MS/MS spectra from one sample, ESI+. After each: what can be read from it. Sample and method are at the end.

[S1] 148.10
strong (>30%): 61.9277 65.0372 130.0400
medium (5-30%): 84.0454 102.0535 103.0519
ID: Likely inorganic or metal-containing ion. This scan alone may not settle the call. Estimated probability 0.78. RT 3.1 min.

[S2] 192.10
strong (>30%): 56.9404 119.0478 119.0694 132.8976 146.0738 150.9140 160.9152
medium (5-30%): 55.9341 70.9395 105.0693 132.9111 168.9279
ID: Likely inorganic or metal-containing ion. This scan alone may not settle the call. Estimated probability 0.78. RT 3.1 min.

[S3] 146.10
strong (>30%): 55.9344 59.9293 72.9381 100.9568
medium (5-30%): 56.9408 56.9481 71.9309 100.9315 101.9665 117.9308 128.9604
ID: Likely inorganic or metal-containing ion. Estimated probability 0.80. RT 3.1 min.

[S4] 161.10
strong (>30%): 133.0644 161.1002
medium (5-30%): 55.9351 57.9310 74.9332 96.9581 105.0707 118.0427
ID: Likely inorganic or metal-containing ion. This scan alone may not settle the call. Estimated probability 0.78. RT 3.1 min.

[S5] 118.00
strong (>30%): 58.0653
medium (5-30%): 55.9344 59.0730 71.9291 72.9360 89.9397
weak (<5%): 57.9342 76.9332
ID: Likely inorganic or metal-containing ion. This scan alone may not settle the call. Estimated probability 0.78. RT 3.1 min.

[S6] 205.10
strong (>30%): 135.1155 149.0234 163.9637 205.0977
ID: Likely inorganic or metal-containing ion. This scan alone may not settle the call. Estimated probability 0.78. RT 3.1 min.

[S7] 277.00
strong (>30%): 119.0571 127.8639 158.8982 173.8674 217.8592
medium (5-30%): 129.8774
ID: Likely inorganic or metal-containing ion. Estimated probability 0.80. RT 3.1 min.

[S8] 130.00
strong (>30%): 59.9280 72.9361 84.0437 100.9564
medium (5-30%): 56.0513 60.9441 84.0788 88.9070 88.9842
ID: Likely inorganic or metal-containing ion. This scan alone may not settle the call. Estimated probability 0.78. RT 3.1 min.

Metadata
Organism or sample type: Mus musculus
Mass spectrometer: ABI Sciex 5600 TripleTOF
Run details: material: serum; treatment: none (chow diet); genotype: Ahr knockout (Ahr-/-); chromatography: Reversed phase; ACQUITY UPLC BEH C18 (100 x 2.1mm,1.7um)
Project: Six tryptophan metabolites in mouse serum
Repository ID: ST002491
